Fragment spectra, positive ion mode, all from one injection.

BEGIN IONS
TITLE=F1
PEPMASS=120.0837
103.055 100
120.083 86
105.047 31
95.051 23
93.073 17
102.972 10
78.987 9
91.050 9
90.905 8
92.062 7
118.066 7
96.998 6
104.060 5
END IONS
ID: Precursor loses HCN to 93.073. By mass alone: 118.066 C8H8N+, 103.055 C8H7+. Elutes at 1.0 min.

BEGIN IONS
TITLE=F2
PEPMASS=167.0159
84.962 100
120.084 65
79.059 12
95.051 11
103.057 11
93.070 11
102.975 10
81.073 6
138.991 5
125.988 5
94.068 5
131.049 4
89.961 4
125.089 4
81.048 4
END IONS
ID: Reads as iron adduct ion (FeC7H11O+). This scan alone may not settle the call. (p = 0.78). Elutes at 1.2 min.

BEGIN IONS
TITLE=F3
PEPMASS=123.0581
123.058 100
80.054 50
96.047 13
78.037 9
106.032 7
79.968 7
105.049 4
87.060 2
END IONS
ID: Precursor loses NH3 to 106.032, HCN to 96.047, HNCO to 80.054, CH3NO to 78.037. Elutes at 1.5 min.

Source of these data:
Organism or sample type: Mus musculus
Instrument: maXis
Preparation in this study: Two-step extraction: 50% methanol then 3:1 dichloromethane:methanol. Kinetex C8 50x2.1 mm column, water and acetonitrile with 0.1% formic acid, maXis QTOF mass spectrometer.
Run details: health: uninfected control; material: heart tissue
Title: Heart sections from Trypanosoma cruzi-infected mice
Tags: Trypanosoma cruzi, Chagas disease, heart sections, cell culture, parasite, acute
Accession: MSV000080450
